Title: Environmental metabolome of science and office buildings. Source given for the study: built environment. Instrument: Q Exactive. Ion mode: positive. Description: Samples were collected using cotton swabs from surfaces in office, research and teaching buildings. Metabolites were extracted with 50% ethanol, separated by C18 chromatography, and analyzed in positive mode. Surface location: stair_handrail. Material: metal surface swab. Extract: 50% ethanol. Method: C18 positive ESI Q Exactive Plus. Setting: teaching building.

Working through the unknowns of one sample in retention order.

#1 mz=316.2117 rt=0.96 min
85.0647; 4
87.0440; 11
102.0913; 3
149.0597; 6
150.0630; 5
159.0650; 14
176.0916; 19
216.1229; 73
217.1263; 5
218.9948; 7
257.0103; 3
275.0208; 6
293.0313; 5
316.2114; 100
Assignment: [M+H]+ of C16H29NO5; best candidate, uncertain: COC(=O)CCC(=O)OCCN1C(C)(C)CC(O)CC1(C)C.
Structure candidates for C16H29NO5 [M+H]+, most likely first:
  COC(=O)CCC(=O)OCCN1C(C)(C)CC(O)CC1(C)C 0.62
  C=C(CC(=O)OC)OOCCN1C(C)(C)CC(O)CC1(C)C 0.06
  COC(=O)CCC(=O)OCCN1C(C)(C)CCC(O)C1(C)C 0.03
  not listed 0.29
Annotated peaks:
  85.0647 C5H9O+
  87.0440 C4H7O2+
  102.0913 C5H12NO+
  149.0597 C9H9O2+ (loss of C7H21NO3)
  159.0650 C7H11O4+ (loss of C9H19NO)
  176.0916 C7H14NO4+ (loss of C9H16O)
  216.1229 C10H18NO4+ (loss of C6H12O)
  316.2114 C16H30NO5+ precursor

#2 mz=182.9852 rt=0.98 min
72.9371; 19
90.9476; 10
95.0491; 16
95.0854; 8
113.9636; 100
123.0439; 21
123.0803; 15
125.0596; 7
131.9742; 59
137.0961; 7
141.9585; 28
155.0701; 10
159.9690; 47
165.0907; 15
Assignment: Likely iron adduct ion: FeC5H7N2O2+. This scan alone may not settle the call.

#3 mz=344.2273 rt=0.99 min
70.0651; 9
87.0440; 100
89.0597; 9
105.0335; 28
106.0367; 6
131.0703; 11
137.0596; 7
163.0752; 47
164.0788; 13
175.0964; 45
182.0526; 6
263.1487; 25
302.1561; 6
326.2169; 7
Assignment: [M+NH4]+ of C14H30O8, probably heptaethylene glycol, OCCOCCOCCOCCOCCOCCOCCO.
Structure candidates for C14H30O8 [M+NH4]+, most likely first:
  heptaethylene glycol, OCCOCCOCCOCCOCCOCCOCCO 0.75
  not listed 0.25
Annotated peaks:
  87.0440 C4H7O2+
  89.0597 C4H9O2+ (piece *CCOCCO)
  105.0335 C7H5O+
  131.0703 C6H11O3+
  137.0596 C8H9O2+
  163.0752 C10H11O2+ (loss of C4H23NO6)
  175.0964 C8H15O4+ (loss of C6H19NO4)
  263.1487 C12H23O6+ (loss of C2H11NO2)
  326.2169 C14H32NO7+ (loss of H2O)

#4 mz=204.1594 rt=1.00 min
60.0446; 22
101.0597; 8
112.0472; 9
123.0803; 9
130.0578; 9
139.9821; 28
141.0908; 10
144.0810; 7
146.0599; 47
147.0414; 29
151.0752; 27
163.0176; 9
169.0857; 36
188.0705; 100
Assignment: Tentative composition C10H22NO3+. This scan alone may not settle the call. Some main peaks are unassigned, so the spectrum may be mixed.

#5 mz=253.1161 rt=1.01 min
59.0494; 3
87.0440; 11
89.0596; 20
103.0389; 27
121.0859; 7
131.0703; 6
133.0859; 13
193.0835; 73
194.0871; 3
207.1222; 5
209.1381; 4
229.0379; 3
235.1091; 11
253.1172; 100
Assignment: Small ions: 133.0859 C6H13O3+, 131.0703 C6H11O3+, 121.0859 C5H13O3+, 103.0389 C4H7O3+, 89.0596 C4H9O2+, 87.0440 C4H7O2+. Tentative formulas, best first: C10H18N2NaO4+ (84% of fragment height).

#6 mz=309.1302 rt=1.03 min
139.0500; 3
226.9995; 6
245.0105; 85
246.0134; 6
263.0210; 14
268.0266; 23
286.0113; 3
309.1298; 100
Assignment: Tentative composition C14H22NaO6+. Another ion of the same compound would help confirm this. Some main peaks are unassigned, so the spectrum may be mixed.

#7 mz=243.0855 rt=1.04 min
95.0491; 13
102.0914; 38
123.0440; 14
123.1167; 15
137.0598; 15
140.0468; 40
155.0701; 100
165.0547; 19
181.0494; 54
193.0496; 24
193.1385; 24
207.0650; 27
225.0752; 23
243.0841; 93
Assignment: Mass differences fit H2O to 225.0752, 2 H2O to 207.0650. Small ions: 155.0701 C8H11O3+, 137.0598 C8H9O2+, 123.0440 C7H7O2+, 95.0491 C6H7O+.

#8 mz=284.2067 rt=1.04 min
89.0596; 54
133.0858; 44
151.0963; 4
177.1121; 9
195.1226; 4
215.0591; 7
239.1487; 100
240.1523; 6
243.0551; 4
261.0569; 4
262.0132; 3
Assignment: Likely formula C12H26O6 ([M+NH4]+, ion C12H30NO6+). Class: Organooxygen compounds.
Structure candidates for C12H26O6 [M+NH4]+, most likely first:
  3,6,9,12,15-Pentaoxaheptadecan-1-ol, CCOCCOCCOCCOCCOCCO 0.30
  not listed 0.70
Annotated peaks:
  89.0596 C4H9O2+ (loss of C8H21NO4)
  133.0858 C6H13O3+ (loss of C6H17NO3)
  151.0963 C6H15O4+ (loss of C6H15NO2)
  239.1487 C10H23O6+ (loss of C2H7N)

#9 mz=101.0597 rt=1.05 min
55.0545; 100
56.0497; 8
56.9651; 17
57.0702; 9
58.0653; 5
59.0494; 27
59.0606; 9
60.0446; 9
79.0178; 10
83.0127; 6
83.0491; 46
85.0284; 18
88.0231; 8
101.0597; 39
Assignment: [M+H]+ of C5H8O2; probably 5-valerolactone, O=C1CCCCO1 or a near isomer.
Structure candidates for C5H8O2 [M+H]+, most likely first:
  5-valerolactone, O=C1CCCCO1 0.48
  Gamma-Valerolactone, CC1CCC(=O)O1 0.04
  not listed 0.48
Annotated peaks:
  55.0545 C4H7+ (loss of CH2O2)
  57.0702 C4H9+ (loss of CO2)
  59.0494 C3H7O+ (loss of C2H2O)
  83.0491 C5H7O+ (loss of H2O)
  85.0284 C4H5O2+ (loss of CH4)
  101.0597 C5H9O2+ precursor

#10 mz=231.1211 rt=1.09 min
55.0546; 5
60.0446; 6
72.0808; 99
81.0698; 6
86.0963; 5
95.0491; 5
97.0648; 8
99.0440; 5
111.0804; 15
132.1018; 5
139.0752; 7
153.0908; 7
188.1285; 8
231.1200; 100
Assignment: Small ions: 111.0804 C7H11O+, 99.0440 C5H7O2+, 97.0648 C6H9O+, 95.0491 C6H7O+, 86.0963 C5H12N+, 81.0698 C6H9+, 72.0808 C4H10N+, 60.0446 C2H6NO+, 55.0546 C4H7+.

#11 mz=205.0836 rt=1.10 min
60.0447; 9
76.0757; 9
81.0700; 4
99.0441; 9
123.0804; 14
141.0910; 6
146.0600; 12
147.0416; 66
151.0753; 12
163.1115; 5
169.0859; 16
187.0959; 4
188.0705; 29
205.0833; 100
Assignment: Tentative composition C10H14NaO3+. This scan alone may not settle the call.
Annotated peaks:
  81.0700 C6H9+ (loss of C4H5NaO3)
  99.0441 C5H7O2+ (loss of C5H7NaO)
  123.0804 C8H11O+ (loss of C2H3NaO2)
  141.0910 C8H13O2+ (loss of C2HNaO)
  147.0416 C7H8NaO2+ (loss of C3H6O)
  151.0753 C9H11O2+ (loss of CH3NaO)
  169.0859 C9H13O3+ (loss of CHNa)
  205.0833 C10H14NaO3+ precursor

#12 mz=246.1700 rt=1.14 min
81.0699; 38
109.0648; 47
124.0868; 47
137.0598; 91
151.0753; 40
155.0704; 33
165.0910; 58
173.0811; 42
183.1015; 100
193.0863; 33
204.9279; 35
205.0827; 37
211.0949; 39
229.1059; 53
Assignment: Likely formula C12H20O4 ([M+NH4]+, ion C12H24NO4+).
Annotated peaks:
  81.0699 C6H9+ (loss of C6H15NO4)
  109.0648 C7H9O+ (loss of C5H15NO3)
  151.0753 C9H11O2+ (loss of C3H13NO2)
  165.0910 C10H13O2+ (loss of C2H11NO2)
  173.0811 C8H13O4+ (loss of C4H11N)
  183.1015 C10H15O3+ (loss of C2H9NO)

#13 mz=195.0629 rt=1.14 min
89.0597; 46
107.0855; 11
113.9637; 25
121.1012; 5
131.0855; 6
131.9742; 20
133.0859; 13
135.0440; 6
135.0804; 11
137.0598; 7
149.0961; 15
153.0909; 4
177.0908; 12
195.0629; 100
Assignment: Tentative composition C8H12NaO4+. This scan alone may not settle the call.

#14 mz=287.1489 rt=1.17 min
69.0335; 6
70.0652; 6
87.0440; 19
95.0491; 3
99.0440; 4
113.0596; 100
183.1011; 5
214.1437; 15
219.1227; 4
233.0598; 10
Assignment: [M+H]+ of C14H22O6; best candidate, uncertain: C=C(C)C(=O)OCCOCCOCCOC(=O)C(=C)C. This scan alone may not settle the call.
Structure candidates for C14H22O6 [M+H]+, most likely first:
  C=C(C)C(=O)OCCOCCOCCOC(=O)C(=C)C 0.61
  not listed 0.39
Annotated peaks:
  69.0335 C4H5O+
  87.0440 C4H7O2+
  113.0596 C6H9O2+ (loss of C8H14O4)
  183.1011 C10H15O3+ (loss of C4H8O3)
  219.1227 C10H19O5+ (loss of C4H4O)

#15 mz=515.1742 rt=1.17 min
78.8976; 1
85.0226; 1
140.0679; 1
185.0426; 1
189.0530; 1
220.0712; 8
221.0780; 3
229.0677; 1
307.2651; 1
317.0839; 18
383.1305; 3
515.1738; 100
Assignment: Likely formula C21H32O13 ([M+Na]+, ion C21H32NaO13+). Class: Organooxygen compounds.
Annotated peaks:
  189.0530 C9H10NaO3+
  220.0712 C10H13NaO4+•
  221.0780 C10H14NaO4+
  229.0677 C8H14NaO6+
  317.0839 C11H18NaO9+ (loss of C10H14O4)
  383.1305 C16H24NaO9+ (loss of C5H8O4)
  515.1738 C21H32NaO13+ precursor

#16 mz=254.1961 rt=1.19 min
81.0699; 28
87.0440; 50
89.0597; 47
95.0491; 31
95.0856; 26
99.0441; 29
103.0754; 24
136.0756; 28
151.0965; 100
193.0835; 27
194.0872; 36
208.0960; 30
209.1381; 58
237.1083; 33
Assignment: Likely formula C11H24O5 ([M+NH4]+, ion C11H28NO5+). This scan alone may not settle the call.
Annotated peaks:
  81.0699 C6H9+ (loss of C5H19NO5)
  87.0440 C4H7O2+ (loss of C7H21NO3)
  89.0597 C4H9O2+ (loss of C7H19NO3)
  95.0491 C6H7O+ (loss of C5H21NO4)
  95.0856 C7H11+ (loss of C4H17NO5)
  99.0441 C5H7O2+ (loss of C6H21NO3)
  103.0754 C5H11O2+ (loss of C6H17NO3)
  151.0965 C6H15O4+ (loss of C5H13NO)
  209.1381 C9H21O5+ (loss of C2H7N)

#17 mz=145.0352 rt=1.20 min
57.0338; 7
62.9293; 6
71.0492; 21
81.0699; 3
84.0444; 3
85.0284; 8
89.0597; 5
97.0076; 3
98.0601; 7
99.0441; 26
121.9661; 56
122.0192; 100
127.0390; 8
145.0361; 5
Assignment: Small ions: 99.0441 C5H7O2+, 85.0284 C4H5O2+, 71.0492 C4H7O+.

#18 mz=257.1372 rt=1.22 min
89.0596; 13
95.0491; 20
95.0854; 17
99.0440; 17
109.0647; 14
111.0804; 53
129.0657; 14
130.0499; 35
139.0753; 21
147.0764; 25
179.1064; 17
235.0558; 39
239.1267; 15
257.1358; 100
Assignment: Mass differences fit H2O to 239.1267, C6H10O4 to 111.0804, C6H10O5 to 95.0854. Small ions: 139.0753 C8H11O2+, 111.0804 C7H11O+, 109.0647 C7H9O+, 99.0440 C5H7O2+, 95.0854 C7H11+, 95.0491 C6H7O+, 89.0596 C4H9O2+.

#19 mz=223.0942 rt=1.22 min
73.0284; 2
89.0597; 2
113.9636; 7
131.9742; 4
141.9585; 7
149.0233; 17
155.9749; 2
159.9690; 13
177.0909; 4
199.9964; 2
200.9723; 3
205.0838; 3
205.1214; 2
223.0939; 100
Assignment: Tentative composition C10H16NaO4+. This spectrum alone may not be enough to confirm it.

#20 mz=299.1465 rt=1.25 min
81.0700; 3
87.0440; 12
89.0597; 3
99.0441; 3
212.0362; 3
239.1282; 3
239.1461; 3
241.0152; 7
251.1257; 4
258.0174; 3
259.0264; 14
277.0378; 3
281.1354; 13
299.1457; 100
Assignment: Likely formula C13H24O6 ([M+Na]+, ion C13H24NaO6+). This scan alone may not settle the call.
Annotated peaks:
  81.0700 C6H9+
  87.0440 C4H7O2+
  89.0597 C4H9O2+
  99.0441 C5H7O2+
  239.1282 C13H19O4+ (loss of H5NaO2)
  251.1257 C12H20NaO4+ (loss of CH4O2)
  281.1354 C13H22NaO5+ (loss of H2O)
  299.1457 C13H24NaO6+ precursor

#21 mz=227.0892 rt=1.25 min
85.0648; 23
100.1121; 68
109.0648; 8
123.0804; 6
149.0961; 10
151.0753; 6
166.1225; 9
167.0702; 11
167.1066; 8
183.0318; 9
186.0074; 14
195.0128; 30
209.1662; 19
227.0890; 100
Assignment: Tentative composition C9H16NaO5+. Another ion of the same compound would help confirm this.

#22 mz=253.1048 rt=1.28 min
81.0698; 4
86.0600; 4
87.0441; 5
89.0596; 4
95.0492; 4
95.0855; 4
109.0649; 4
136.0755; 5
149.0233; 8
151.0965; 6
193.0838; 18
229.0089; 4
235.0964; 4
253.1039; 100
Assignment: Tentative composition C11H18NaO5+. This scan alone may not settle the call.
Annotated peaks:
  81.0698 C6H9+ (loss of C5H9NaO5)
  87.0441 C4H7O2+ (loss of C7H11NaO3)
  89.0596 C4H9O2+ (loss of C7H9NaO3)
  95.0492 C6H7O+ (loss of C5H11NaO4)
  95.0855 C7H11+ (loss of C4H7NaO5)
  109.0649 C7H9O+ (loss of C4H9NaO4)
  151.0965 C6H15O4+ (loss of C5H3NaO)
  193.0838 C9H14NaO3+ (loss of C2H4O2)
  253.1039 C11H18NaO5+ precursor

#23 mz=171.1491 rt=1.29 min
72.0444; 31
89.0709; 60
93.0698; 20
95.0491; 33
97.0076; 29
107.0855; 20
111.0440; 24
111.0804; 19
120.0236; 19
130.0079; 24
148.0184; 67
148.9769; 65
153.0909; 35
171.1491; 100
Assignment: The ion is C9H19N2O+. This scan alone may not settle the call. Some main peaks are unassigned, so the spectrum may be mixed.

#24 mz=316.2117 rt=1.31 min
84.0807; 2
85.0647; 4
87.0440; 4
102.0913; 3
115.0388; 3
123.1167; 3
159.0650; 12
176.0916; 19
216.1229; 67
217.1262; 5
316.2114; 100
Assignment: [M+H]+ of C16H29NO5; best candidate, uncertain: COC(=O)CCC(=O)OCCN1C(C)(C)CC(O)CC1(C)C.
Structure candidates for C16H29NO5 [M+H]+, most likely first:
  COC(=O)CCC(=O)OCCN1C(C)(C)CC(O)CC1(C)C 0.65
  C=C(CC(=O)OC)OOCCN1C(C)(C)CC(O)CC1(C)C 0.06
  COC(=O)CCC(=O)OCCN1C(C)(C)CCC(O)C1(C)C 0.03
  not listed 0.26
Annotated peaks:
  85.0647 C5H9O+
  87.0440 C4H7O2+
  102.0913 C5H12NO+
  115.0388 C5H7O3+
  123.1167 C9H15+ (loss of C7H15NO5)
  159.0650 C7H11O4+ (loss of C9H19NO)
  176.0916 C7H14NO4+ (loss of C9H16O)
  216.1229 C10H18NO4+ (loss of C6H12O)
  316.2114 C16H30NO5+ precursor

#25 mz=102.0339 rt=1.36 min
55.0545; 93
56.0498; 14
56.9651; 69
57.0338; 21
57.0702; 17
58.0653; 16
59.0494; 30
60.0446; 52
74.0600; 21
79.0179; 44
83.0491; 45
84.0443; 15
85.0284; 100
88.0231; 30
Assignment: Unassigned.

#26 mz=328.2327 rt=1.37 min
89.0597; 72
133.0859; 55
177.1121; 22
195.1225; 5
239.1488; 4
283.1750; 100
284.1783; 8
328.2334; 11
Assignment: [M+NH4]+ of C14H30O7; best candidate, uncertain: CCOCCOCCOCCOCCOCCOCCO.
Structure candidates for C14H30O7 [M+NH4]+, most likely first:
  CCOCCOCCOCCOCCOCCOCCO 0.63
  not listed 0.37
Annotated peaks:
  89.0597 C4H9O2+
  133.0859 C6H13O3+ (loss of C8H21NO4)
  177.1121 C8H17O4+ (loss of C6H17NO3)
  195.1225 C8H19O5+ (loss of C6H15NO2)
  283.1750 C12H27O7+ (loss of C2H7N)
  328.2334 C14H34NO7+ precursor

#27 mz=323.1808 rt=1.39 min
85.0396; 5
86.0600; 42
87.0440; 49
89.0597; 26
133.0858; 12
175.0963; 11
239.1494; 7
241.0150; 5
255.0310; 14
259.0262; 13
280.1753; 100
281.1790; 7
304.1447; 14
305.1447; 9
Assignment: Mass differences fit HNCO to 280.1753. Small ions: 133.0858 C6H13O3+, 89.0597 C4H9O2+, 87.0440 C4H7O2+, 86.0600 C4H8NO+, 85.0396 C3H5N2O+. Tentative formulas, best first: C13H27N2O7+ (65% of fragment height).

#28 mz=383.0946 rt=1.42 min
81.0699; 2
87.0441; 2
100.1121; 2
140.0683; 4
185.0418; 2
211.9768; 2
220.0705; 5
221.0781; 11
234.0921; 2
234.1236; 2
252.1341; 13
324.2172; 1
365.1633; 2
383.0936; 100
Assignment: Tentative composition C15H20NaO10+.

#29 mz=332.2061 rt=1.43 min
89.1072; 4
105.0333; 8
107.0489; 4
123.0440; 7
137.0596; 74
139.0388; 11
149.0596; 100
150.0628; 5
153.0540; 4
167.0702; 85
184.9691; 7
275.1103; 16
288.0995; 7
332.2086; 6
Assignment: Likely formula C16H26O6 ([M+NH4]+, ion C16H30NO6+). This scan alone may not settle the call.
Annotated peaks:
  105.0333 C7H5O+
  123.0440 C7H7O2+
  137.0596 C8H9O2+ (loss of C8H21NO4)
  139.0388 C7H7O3+ (loss of C9H23NO3)
  149.0596 C9H9O2+ (loss of C7H21NO4)
  153.0540 C8H9O3+ (loss of C8H21NO3)
  167.0702 C9H11O3+ (loss of C7H19NO3)
  332.2086 C16H30NO6+ precursor
